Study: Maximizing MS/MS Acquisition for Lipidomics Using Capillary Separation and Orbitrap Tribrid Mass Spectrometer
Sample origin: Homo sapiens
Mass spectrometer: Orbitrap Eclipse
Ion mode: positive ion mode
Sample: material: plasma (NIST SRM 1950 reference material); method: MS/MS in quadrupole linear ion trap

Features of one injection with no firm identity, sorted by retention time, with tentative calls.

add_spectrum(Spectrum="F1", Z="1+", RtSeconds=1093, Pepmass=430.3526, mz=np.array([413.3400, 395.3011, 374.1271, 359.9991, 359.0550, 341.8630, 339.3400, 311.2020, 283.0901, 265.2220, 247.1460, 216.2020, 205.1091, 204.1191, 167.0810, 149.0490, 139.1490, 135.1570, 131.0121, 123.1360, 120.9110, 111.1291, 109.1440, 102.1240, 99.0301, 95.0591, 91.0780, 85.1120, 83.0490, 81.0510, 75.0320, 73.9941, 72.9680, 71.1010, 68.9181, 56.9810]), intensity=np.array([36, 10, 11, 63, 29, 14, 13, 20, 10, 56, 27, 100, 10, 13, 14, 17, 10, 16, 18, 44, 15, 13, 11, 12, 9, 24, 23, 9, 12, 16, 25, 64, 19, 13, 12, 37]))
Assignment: Tentative composition C24H48NO5+. Another ion of the same compound would help confirm this. Some main peaks are unassigned, so the spectrum may be mixed.

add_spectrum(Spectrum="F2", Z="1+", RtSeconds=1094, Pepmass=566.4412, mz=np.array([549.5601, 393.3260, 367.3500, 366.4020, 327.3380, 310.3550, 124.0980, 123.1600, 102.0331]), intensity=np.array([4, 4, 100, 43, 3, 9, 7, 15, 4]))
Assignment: Tentative composition C33H60NO6+. A better scan would help confirm this. Some main peaks are unassigned, so the spectrum may be mixed.

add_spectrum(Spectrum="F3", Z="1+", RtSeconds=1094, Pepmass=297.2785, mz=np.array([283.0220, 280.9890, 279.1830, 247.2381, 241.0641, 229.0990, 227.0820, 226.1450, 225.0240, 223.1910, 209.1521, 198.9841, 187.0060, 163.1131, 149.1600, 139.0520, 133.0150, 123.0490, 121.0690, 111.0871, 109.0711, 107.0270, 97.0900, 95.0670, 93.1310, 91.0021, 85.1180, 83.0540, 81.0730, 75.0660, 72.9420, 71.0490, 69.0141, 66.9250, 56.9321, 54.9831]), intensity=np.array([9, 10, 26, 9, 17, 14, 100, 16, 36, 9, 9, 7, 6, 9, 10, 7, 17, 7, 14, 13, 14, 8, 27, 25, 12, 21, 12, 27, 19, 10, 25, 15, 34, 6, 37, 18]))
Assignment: No annotation.

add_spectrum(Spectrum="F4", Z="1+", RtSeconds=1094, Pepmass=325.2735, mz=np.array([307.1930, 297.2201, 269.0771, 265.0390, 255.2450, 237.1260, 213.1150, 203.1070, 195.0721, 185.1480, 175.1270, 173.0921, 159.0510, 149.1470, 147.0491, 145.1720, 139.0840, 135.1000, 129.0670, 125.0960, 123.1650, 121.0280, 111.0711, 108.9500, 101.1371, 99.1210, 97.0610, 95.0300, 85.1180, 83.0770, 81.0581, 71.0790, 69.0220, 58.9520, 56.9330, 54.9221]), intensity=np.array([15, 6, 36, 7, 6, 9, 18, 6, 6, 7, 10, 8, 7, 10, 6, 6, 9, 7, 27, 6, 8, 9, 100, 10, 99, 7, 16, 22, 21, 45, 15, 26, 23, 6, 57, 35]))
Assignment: Unassigned.

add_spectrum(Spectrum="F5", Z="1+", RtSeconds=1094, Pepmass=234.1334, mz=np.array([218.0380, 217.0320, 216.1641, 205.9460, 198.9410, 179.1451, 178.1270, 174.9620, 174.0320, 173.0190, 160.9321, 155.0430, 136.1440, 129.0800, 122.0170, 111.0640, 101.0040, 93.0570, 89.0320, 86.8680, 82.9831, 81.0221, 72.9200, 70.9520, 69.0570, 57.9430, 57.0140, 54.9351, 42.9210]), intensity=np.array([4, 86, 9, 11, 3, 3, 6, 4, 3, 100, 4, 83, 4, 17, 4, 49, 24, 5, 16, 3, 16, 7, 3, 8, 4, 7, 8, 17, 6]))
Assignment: Tentative composition C10H20NO5+. A better scan would help confirm this. Some main peaks are unassigned, so the spectrum may be mixed.

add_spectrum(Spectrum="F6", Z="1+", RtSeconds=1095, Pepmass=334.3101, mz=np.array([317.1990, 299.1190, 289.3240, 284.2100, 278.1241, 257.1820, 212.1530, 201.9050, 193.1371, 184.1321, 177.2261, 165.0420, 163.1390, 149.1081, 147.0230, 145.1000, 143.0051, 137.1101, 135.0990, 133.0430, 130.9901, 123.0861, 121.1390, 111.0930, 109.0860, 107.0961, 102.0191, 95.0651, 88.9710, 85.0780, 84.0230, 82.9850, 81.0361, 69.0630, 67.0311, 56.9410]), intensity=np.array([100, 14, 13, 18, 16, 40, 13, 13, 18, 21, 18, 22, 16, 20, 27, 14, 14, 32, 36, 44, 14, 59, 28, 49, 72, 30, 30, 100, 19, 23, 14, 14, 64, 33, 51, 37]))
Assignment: Tentative composition C22H40NO+. A better scan would help confirm this.

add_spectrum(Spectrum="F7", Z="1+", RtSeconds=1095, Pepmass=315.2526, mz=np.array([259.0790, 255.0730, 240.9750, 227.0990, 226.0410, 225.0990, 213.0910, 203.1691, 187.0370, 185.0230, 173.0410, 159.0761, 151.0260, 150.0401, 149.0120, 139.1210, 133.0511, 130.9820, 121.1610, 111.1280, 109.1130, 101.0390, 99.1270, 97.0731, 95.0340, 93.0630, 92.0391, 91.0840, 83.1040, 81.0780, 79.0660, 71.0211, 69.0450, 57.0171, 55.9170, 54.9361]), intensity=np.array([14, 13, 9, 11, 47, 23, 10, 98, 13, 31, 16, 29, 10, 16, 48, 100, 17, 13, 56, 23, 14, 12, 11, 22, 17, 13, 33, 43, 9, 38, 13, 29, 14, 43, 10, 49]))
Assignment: Unassigned.

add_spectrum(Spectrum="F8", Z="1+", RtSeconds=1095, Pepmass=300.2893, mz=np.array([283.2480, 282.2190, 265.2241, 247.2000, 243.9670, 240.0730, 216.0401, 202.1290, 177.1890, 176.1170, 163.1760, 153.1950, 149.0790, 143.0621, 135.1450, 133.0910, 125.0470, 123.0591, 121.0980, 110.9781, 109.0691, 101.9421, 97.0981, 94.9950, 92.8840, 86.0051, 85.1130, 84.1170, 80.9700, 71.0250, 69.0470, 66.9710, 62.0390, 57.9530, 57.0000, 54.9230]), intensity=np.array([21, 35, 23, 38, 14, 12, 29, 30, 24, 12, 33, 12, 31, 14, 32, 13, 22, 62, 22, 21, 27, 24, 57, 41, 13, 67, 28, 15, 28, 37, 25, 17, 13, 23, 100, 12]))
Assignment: Tentative composition C18H38NO2+. Some main peaks are unassigned, so the spectrum may be mixed.

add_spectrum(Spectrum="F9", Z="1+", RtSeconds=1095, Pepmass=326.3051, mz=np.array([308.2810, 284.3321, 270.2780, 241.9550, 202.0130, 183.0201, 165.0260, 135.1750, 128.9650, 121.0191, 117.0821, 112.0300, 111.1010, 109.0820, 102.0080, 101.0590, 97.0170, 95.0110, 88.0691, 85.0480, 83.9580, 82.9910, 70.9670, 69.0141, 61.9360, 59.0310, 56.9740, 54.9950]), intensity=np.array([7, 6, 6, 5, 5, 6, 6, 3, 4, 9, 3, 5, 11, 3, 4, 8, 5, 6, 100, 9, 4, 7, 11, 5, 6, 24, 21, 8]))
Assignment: Tentative composition C20H40NO2+. Some main peaks are unassigned, so the spectrum may be mixed.

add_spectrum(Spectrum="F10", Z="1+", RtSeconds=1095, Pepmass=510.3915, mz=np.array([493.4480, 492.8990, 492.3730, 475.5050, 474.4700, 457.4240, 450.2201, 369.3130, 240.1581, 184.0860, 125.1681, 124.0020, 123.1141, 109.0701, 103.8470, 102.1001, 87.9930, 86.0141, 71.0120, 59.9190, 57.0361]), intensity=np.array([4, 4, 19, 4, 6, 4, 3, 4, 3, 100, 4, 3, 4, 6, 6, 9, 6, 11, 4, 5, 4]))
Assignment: Tentative composition C26H57NO6P+. Likely class: Glycerophospholipids. A better scan would help confirm this.

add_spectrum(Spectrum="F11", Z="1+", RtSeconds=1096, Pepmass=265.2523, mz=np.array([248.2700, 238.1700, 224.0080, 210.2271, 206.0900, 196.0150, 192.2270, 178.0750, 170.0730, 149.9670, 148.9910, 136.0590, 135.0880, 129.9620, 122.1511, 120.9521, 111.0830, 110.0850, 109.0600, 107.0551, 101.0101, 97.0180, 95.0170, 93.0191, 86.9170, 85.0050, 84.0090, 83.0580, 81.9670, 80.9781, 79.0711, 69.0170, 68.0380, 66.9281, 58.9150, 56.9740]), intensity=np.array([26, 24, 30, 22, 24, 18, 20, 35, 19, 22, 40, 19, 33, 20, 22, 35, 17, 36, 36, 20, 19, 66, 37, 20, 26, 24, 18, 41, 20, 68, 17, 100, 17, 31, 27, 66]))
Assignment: The ion is C18H33O+. Possibly formed in the source. Some main peaks are unassigned, so the spectrum may be mixed.

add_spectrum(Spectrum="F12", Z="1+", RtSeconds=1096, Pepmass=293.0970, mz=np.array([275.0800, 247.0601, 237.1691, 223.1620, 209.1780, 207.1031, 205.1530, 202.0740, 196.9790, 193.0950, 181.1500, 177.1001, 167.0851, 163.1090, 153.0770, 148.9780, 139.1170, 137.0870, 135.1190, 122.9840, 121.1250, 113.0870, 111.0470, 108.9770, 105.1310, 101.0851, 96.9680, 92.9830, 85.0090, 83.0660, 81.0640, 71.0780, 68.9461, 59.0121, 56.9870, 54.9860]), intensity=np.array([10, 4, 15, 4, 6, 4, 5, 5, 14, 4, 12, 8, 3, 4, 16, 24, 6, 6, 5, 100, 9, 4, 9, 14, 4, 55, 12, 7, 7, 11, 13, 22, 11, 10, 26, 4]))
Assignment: Unassigned.

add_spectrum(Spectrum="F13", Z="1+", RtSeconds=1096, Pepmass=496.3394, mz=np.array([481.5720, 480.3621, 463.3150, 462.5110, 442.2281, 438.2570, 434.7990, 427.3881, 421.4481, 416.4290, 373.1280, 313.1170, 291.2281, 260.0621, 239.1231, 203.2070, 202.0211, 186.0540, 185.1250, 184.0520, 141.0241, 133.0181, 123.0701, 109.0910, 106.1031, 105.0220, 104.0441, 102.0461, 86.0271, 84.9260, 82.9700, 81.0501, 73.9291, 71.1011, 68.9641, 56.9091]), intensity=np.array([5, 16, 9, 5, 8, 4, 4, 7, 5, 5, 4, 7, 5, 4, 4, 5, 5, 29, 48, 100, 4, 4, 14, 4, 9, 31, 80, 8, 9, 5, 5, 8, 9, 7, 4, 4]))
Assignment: The ion is C24H51NO7P+. A better scan would help confirm this.

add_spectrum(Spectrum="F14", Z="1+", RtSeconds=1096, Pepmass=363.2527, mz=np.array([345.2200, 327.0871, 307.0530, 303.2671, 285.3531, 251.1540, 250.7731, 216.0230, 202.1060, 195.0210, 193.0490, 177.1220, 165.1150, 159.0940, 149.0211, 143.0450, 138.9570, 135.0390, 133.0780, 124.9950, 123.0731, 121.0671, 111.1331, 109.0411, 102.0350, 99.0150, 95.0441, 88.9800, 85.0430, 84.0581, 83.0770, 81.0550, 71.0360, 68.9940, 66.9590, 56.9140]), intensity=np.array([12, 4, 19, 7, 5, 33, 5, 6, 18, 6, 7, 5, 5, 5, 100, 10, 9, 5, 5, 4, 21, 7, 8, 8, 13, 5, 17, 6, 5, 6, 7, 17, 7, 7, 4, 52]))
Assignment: Tentative composition C22H35O4+. Some main peaks are unassigned, so the spectrum may be mixed.

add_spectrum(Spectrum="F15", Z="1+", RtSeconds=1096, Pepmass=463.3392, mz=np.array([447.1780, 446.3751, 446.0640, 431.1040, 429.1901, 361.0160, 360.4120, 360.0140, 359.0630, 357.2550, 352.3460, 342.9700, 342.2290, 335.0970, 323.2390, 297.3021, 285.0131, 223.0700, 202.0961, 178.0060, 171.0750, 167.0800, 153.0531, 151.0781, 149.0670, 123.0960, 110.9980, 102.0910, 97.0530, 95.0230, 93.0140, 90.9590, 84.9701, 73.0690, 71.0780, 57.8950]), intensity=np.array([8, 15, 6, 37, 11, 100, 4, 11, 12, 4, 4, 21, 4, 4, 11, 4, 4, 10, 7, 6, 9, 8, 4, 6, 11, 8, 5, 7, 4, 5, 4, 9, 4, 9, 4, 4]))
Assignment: The ion is C26H48NaO5+. Another ion of the same compound would help confirm this. Some main peaks are unassigned, so the spectrum may be mixed.

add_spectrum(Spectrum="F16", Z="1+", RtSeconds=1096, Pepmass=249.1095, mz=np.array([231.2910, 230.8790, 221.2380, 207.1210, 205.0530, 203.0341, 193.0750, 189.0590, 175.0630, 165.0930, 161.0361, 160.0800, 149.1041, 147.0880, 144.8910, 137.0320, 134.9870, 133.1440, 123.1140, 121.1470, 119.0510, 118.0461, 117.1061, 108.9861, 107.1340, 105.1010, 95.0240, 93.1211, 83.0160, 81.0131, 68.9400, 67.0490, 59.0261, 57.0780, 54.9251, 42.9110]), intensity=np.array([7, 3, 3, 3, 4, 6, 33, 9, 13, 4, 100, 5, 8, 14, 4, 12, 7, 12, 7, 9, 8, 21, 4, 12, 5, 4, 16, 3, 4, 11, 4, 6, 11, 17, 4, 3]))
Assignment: The ion is C12H18NaO4+. Another ion of the same compound would help confirm this. Some main peaks are unassigned, so the spectrum may be mixed.
